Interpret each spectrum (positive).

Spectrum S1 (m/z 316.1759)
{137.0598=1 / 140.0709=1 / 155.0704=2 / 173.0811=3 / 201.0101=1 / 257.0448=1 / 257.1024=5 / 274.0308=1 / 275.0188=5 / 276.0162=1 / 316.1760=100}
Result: Tentative composition C15H26NO6+. Collision energy 15.
Peak assignments: m/z 137.0598 C8H9O2+; m/z 140.0709 C7H10NO2+; m/z 155.0704 C8H11O3+; m/z 173.0811 C8H13O4+; m/z 257.1024 C12H17O6+ (loss of C3H9N); m/z 316.1760 precursor

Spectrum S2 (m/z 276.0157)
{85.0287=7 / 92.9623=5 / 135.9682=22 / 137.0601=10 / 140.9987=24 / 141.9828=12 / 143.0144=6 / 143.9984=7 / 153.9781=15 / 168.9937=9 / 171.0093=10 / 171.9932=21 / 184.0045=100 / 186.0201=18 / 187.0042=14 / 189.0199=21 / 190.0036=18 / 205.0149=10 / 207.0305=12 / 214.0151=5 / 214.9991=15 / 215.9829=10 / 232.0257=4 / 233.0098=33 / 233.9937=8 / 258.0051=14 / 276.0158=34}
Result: Mass differences fit H2O to 258.0051, HNCO to 233.0098. Low-mass fragments fit 137.0601 C8H9O2+, 85.0287 C4H5O2+. Collision energy 25.

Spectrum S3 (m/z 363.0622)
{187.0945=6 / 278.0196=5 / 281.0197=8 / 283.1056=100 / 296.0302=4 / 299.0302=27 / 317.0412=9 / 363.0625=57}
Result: [M+Na]+ of C14H16N2O6S; a weak lead is cyclo(Pro-sTyr), O=C1NC(Cc2ccc(OS(=O)(=O)O)cc2)C(=O)N2CCCC12 or something close to it. Class: Carboxylic acids and derivatives. Another ion of the same compound would help confirm this. Collision energy 20.
Peak assignments: m/z 283.1056 C14H16N2NaO3+ (loss of SO3); m/z 363.0625 precursor

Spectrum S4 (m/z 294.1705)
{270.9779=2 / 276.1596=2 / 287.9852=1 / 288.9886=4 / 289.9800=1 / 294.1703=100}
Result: Tentative composition C16H24NO4+. Collision energy 10.

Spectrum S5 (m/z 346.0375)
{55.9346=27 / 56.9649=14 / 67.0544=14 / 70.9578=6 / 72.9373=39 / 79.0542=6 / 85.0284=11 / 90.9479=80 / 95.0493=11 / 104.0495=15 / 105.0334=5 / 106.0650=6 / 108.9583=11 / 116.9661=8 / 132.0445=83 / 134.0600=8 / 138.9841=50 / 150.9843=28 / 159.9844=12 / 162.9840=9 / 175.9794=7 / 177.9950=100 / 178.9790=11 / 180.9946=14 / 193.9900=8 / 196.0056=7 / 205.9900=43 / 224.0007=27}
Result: Low-mass fragments fit 134.0600 C8H8NO+, 106.0650 C7H8N+, 104.0495 C7H6N+, 95.0493 C6H7O+, 85.0284 C4H5O2+, 79.0542 C6H7+, 67.0544 C5H7+. Collision energy 80.

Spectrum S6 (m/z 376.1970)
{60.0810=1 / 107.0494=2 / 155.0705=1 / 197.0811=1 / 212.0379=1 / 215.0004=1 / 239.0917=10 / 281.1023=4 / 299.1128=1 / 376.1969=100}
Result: Low-mass fragments fit 155.0705 C8H11O3+, 107.0494 C7H7O+, 60.0810 C3H10N+. Collision energy 20.

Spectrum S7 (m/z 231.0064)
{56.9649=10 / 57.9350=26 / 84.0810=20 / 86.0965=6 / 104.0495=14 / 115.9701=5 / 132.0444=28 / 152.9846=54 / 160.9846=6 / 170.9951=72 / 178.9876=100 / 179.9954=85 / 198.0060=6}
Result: Unknown. Collision energy 50.

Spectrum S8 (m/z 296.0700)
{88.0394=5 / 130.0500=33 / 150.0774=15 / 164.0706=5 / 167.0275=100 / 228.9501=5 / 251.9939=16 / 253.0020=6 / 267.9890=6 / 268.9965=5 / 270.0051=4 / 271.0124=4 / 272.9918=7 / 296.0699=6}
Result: Likely formula C12H13N3O4S ([M+H]+, ion C12H14N3O4S+). Collision energy 20.
Structure candidates for C12H13N3O4S [M+H]+, most likely first: CC(=O)NC(CSc1nc2ccc(O)cc2[nH]1)C(=O)O 0.17; other 0.83
Peak assignments: m/z 88.0394 C3H6NO2+; m/z 130.0500 C5H8NO3+; m/z 164.0706 C9H10NO2+; m/z 167.0275 C7H7N2OS+; m/z 296.0699 precursor

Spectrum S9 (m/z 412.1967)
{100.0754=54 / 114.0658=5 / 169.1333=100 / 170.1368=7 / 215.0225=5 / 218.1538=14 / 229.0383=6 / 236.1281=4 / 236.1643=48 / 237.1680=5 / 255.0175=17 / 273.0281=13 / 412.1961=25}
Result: Mass differences fit C6H8O6 to 236.1643. Low-mass fragments fit 169.1333 C9H17N2O+, 100.0754 C5H10NO+. Collision energy 30.

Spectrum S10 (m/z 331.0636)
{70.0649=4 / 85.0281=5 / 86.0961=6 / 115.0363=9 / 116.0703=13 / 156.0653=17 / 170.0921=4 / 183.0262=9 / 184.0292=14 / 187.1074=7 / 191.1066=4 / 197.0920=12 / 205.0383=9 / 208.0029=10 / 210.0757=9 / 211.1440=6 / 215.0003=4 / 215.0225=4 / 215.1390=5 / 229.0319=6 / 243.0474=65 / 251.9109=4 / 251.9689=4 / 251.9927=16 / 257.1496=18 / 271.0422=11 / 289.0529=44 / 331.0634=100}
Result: Mass differences fit C2H2O to 289.0529, C2H4O2 to 271.0422. Low-mass fragments fit 156.0653 C7H10NO3+, 86.0961 C5H12N+, 85.0281 C4H5O2+, 70.0649 C4H8N+. Collision energy 25.

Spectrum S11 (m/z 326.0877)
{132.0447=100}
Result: Tentative composition C14H16NO8+. Collision energy 30.
Peak assignments: m/z 132.0447 C8H6NO+

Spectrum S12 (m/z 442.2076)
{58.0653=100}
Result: Likely formula C21H31NO9 ([M+H]+, ion C21H32NO9+). A better scan would help confirm this. Collision energy 40.
Peak assignments: m/z 58.0653 C3H8N+

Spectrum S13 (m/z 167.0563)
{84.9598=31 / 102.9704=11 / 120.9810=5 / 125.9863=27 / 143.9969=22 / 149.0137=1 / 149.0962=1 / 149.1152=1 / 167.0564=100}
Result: Tentative composition C6H7N4O2+. Collision energy 10.

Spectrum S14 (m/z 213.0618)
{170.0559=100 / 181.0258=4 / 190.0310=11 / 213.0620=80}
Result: Likely formula C7H8N4O4 ([M+H]+, ion C7H9N4O4+). A better scan would help confirm this. Collision energy 10.
Peak assignments: m/z 170.0559 C6H8N3O3+ (loss of HNCO); m/z 213.0620 precursor

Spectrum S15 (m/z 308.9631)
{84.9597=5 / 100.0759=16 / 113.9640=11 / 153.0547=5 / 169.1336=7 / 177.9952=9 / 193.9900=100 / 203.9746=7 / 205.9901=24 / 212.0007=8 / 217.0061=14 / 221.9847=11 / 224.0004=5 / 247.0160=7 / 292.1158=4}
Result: Low-mass fragments fit 100.0759 C5H10NO+. Collision energy 30.

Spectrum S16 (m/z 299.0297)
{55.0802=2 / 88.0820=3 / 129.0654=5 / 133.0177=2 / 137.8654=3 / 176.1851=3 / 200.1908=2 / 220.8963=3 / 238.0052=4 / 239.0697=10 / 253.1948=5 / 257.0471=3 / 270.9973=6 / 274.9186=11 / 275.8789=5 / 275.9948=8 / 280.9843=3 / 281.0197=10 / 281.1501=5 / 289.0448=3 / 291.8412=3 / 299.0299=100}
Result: Mass differences fit H2O to 281.0197, C2H4 to 270.9973. Collision energy 10.

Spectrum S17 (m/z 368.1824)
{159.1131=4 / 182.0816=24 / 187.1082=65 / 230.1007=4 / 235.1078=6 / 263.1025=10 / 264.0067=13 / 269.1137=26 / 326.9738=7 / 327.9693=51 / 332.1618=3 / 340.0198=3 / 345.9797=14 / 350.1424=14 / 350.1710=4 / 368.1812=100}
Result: Likely formula C17H25N3O6 ([M+H]+, ion C17H26N3O6+). Collision energy 10.
Structure candidates for C17H25N3O6 [M+H]+, most likely first: Ser-Val-Tyr, CC(C)C(NC(=O)C(N)CO)C(=O)NC(Cc1ccc(O)cc1)C(=O)O 0.20; Val-Ser-Tyr, CC(C)C(N)C(=O)NC(CO)C(=O)NC(Cc1ccc(O)cc1)C(=O)O 0.13; other 0.67
Peak assignments: m/z 159.1131 C7H15N2O2+; m/z 182.0816 C9H12NO3+; m/z 187.1082 C8H15N2O3+; m/z 235.1078 C12H15N2O3+; m/z 263.1025 C13H15N2O4+; m/z 269.1137 C12H17N2O5+ (loss of C5H9NO); m/z 332.1618 C17H22N3O4+ (loss of 2 H2O); m/z 350.1710 C17H24N3O5+ (loss of H2O); m/z 368.1812 precursor

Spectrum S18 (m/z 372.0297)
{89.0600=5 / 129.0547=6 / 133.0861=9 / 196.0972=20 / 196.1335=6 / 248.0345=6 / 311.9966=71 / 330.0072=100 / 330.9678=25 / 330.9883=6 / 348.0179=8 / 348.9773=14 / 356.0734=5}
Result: Low-mass fragments fit 133.0861 C6H13O3+, 129.0547 C6H9O3+, 89.0600 C4H9O2+. Collision energy 10.

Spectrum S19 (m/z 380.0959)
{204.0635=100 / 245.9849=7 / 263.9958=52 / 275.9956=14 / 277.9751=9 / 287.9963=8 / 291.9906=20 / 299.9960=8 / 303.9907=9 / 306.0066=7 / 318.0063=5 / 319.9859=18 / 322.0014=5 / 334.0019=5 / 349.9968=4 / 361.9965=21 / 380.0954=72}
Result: Tentative composition C15H19NNaO9+. A better scan would help confirm this. Collision energy 10.

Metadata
Source given for the study: Homo sapiens
Project: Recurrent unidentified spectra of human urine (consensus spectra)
